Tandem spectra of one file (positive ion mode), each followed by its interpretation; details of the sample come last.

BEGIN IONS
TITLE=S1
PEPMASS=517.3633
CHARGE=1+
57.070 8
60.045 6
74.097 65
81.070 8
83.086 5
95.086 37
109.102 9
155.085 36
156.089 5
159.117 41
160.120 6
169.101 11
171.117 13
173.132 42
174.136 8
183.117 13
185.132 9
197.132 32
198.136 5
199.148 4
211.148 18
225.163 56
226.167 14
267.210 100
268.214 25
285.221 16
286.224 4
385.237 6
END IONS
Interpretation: Tentative formulas, best first: C30H49N2O5+ (85% of fragment height). Under C30H49N2O5+: fragment formulas: 385.237 C24H33O4+, 285.221 C20H29O+, 267.210 C20H27+, 225.163 C17H21+, 211.148 C16H19+, 199.148 C15H19+, 197.132 C15H17+, 185.132 C14H17+, 183.117 C14H15+, 171.117 C13H15+, 169.101 C13H13+, 155.085 C12H11+, 109.102 C8H13+, 95.086 C7H11+, 83.086 C6H11+, 81.070 C6H9+, 74.097 C4H12N+, 60.045 C2H6NO+, 57.070 C4H9+. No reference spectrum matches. tR 8.4 min.

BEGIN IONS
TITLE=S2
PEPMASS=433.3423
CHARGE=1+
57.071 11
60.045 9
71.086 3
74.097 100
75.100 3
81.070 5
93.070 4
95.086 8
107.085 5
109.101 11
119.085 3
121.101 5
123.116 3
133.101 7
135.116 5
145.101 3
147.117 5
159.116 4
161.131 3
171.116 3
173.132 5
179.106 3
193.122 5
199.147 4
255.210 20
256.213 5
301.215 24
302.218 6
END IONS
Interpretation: Tentative composition C26H45N2O3+. tR 8.5 min.
Peak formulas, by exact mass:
  57.071: C4H9+
  60.045: C2H6NO+
  74.097: C4H12N+
  81.070: C6H9+
  95.086: C7H11+
  107.085: C8H11+
  109.101: C8H13+
  193.122: C12H17O2+
  199.147: C15H19+
  255.210: C19H27+
  301.215: C20H29O2+

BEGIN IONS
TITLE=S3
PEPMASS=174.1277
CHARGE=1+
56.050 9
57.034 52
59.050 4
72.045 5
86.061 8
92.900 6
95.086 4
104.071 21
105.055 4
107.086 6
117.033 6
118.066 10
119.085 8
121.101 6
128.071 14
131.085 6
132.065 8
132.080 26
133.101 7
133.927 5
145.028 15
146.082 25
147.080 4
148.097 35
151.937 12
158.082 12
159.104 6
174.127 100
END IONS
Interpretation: Tentative composition C12H16N+. Much of the strong signal is not assigned to this ion. tR 8.5 min.

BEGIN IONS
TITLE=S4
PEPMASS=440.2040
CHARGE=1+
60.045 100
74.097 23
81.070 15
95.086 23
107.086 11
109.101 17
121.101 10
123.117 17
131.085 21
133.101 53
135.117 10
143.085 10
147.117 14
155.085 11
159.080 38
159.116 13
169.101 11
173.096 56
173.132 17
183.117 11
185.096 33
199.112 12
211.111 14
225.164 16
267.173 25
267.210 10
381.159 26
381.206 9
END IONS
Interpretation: Fragments with one fitting formula: 169.101 C13H13+, 159.080 C11H11O+, 143.085 C11H11+, 109.101 C8H13+, 107.086 C8H11+, 95.086 C7H11+, 81.070 C6H9+, 74.097 C4H12N+. No formula scored well. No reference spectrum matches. tR 8.5 min.

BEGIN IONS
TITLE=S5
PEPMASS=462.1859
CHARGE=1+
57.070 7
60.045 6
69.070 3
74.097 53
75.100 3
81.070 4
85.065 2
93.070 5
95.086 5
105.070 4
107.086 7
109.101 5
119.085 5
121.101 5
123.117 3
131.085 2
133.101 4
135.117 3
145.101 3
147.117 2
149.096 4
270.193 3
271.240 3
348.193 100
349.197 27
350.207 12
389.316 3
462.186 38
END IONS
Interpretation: Fragments with one fitting formula: 109.101 C8H13+, 107.086 C8H11+. No formula scored well. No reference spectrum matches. tR 8.5 min.

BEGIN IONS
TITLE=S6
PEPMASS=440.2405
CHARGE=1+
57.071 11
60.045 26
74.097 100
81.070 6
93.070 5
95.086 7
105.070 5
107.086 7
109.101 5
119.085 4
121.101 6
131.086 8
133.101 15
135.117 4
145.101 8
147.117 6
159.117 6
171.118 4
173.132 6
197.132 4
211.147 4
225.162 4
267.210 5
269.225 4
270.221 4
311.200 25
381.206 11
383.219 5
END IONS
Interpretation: Fragments with one fitting formula: 109.101 C8H13+, 107.086 C8H11+, 105.070 C8H9+, 95.086 C7H11+, 81.070 C6H9+. No formula scored well. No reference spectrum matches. tR 8.6 min.

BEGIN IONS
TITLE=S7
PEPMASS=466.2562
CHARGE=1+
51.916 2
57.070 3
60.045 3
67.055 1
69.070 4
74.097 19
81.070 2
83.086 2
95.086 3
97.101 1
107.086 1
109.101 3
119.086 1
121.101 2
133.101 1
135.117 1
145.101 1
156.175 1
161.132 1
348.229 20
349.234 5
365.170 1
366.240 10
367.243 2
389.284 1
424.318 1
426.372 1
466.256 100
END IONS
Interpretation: Tentative composition C26H37NNaO5+. Another ion of the same compound would help confirm this. tR 8.6 min.
Peak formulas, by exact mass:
  57.070: C4H9+
  60.045: C2H6NO+
  67.055: C5H7+
  69.070: C5H9+
  74.097: C4H12N+
  81.070: C6H9+
  83.086: C6H11+
  95.086: C7H11+
  97.101: C7H13+
  107.086: C8H11+
  109.101: C8H13+
  119.086: C9H11+
  156.175: C10H22N+
  161.132: C12H17+
  348.229: C22H31NNaO+
  366.240: C22H33NNaO2+
  466.256: precursor

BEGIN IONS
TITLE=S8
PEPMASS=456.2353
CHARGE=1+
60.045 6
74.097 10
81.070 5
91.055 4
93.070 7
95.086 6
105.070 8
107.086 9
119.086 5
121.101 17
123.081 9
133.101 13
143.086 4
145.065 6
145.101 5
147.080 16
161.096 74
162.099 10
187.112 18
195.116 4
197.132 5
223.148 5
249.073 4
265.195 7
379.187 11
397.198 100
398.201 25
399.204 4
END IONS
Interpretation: Fragments with one fitting formula: 123.081 C8H11O+, 107.086 C8H11+, 105.070 C8H9+, 95.086 C7H11+, 93.070 C7H9+, 81.070 C6H9+, 74.097 C4H12N+. Tentative formulas, best first: C19H39NO9P+ (82% of fragment height); C24H35NNaO6+ (86% of fragment height). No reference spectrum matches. tR 8.6 min.

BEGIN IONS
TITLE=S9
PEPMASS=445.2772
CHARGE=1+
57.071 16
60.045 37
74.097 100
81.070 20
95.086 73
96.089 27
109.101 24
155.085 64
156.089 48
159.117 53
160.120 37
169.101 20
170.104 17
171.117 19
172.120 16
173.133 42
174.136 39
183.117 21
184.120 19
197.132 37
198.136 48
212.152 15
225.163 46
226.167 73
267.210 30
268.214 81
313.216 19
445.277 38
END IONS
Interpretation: Tentative composition C26H38NO5+. What was isolated is the M+1 isotope of that ion. tR 8.6 min.

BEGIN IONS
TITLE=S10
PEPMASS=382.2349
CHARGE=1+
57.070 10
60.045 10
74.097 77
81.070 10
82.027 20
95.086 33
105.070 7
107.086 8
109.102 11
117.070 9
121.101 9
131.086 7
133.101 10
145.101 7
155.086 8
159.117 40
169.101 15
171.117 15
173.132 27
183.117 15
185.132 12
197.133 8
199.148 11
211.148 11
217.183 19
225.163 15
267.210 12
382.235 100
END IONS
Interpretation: Ion C22H33NNaO3+, likely [M+Na]+ of C22H33NO3; structure open. This scan alone may not settle the call. tR 8.6 min.
Peak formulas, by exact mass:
  57.070: C4H9+
  60.045: C2H6NO+
  74.097: C4H12N+
  81.070: C6H9+
  82.027: C2H5NNaO+
  95.086: C7H11+
  105.070: C8H9+
  107.086: C8H11+
  109.102: C8H13+
  117.070: C9H9+
  155.086: C12H11+
  169.101: C13H13+
  171.117: C13H15+
  183.117: C14H15+
  185.132: C14H17+
  197.133: C15H17+
  199.148: C15H19+
  211.148: C16H19+
  217.183: C15H23N+•
  225.163: C17H21+
  267.210: C20H27+
  382.235: precursor
Possible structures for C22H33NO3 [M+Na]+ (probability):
  CC(=O)NC1CCC2(C)C(=CCC3C2CCC2(C)C(C(=O)O)CCC32)C1: 0.26
  CC1(C(=O)O)CCCC2(C)C3CC4C#CC3(CCC12)CC4C[N+](C)(C)[O-]: 0.07
  none of these: 0.67

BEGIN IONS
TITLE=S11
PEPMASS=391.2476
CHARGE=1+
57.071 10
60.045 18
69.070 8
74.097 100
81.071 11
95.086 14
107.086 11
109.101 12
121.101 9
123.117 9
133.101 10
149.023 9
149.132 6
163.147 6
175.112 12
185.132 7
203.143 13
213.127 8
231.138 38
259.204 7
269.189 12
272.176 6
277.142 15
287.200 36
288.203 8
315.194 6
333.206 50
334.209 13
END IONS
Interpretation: Tentative composition C23H35O5+. tR 8.6 min.
Peak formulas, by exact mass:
  57.071: C4H9+
  69.070: C5H9+
  81.071: C6H9+
  95.086: C7H11+
  107.086: C8H11+
  109.101: C8H13+
  149.023: C8H5O3+
  149.132: C11H17+
  175.112: C12H15O+
  185.132: C14H17+
  203.143: C14H19O+
  213.127: C15H17O+
  231.138: C15H19O2+
  269.189: C19H25O+
  287.200: C19H27O2+
  333.206: C20H29O4+ (loss of C3H6O)

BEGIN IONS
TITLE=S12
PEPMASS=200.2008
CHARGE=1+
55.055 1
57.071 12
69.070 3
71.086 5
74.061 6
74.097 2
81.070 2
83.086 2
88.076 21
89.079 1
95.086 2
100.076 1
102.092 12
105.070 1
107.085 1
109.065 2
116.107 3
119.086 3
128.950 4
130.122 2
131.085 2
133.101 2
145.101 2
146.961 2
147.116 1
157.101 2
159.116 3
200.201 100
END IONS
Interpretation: [M+H]+ of C12H25NO; probably Dodecanamide, CCCCCCCCCCCC(N)=O or a near isomer. Likely class: Fatty Acyls. tR 8.6 min.
Peak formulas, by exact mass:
  55.055: C4H7+
  57.071: C4H9+
  69.070: C5H9+
  71.086: C5H11+
  74.061: C3H8NO+
  74.097: C4H12N+
  81.070: C6H9+
  83.086: C6H11+
  88.076: C4H10NO+
  95.086: C7H11+
  100.076: C5H10NO+
  102.092: C5H12NO+ (loss of C7H14)
  107.085: C8H11+ (loss of C4H15NO)
  116.107: C6H14NO+ (loss of C6H12)
  130.122: C7H16NO+ (loss of C5H10)
  200.201: precursor
Possible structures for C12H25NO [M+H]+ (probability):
  Dodecanamide, CCCCCCCCCCCC(N)=O: 0.73
  none of these: 0.27

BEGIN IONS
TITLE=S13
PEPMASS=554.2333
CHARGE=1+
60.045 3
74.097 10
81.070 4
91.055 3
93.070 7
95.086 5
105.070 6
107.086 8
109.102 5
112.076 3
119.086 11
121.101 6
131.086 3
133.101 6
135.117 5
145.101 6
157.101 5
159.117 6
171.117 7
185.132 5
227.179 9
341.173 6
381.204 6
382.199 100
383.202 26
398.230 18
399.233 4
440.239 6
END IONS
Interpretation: Fragments with one fitting formula: 171.117 C13H15+, 119.086 C9H11+, 107.086 C8H11+, 105.070 C8H9+, 93.070 C7H9+. No formula scored well. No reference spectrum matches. tR 8.7 min.

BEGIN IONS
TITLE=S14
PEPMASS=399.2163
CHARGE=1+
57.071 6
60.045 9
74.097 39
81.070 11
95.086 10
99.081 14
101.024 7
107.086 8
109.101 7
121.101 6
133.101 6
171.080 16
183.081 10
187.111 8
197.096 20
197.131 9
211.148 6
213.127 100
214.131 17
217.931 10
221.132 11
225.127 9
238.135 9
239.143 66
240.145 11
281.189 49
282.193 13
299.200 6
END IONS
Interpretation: Ion C24H31O5+, likely [M+H]+ of C24H30O5; structure open. tR 8.7 min.
Peak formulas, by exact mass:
  57.071: C4H9+
  81.070: C6H9+
  95.086: C7H11+
  99.081: C6H11O+
  101.024: C4H5O3+
  107.086: C8H11+
  109.101: C8H13+
  171.080: C12H11O+
  183.081: C13H11O+
  187.111: C13H15O+
  197.096: C14H13O+
  211.148: C16H19+
  213.127: C15H17O+
  221.132: C17H17+
  225.127: C16H17O+
  239.143: C17H19O+
  281.189: C20H25O+
  299.200: C20H27O2+

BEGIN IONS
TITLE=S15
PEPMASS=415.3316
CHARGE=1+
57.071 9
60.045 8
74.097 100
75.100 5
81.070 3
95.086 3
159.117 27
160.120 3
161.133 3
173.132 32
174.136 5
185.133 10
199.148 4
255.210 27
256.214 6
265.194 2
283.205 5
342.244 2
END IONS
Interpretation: Tentative composition C26H43N2O2+. tR 8.7 min.
Peak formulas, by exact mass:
  57.071: C4H9+
  60.045: C2H6NO+
  74.097: C4H12N+
  185.133: C14H17+
  255.210: C19H27+
  283.205: C20H27O+

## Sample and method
Source given for the study: environmental samples
Acquired on: Q Exactive HF
Preparation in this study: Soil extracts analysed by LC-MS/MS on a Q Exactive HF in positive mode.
Method: positive mode LC-MS/MS, Q Exactive HF
Material: forest soil
Setting: forest
Title: Tuebingen Forest Soil Meta-Metabolome
Keywords: Soil, Meta-Metabolome
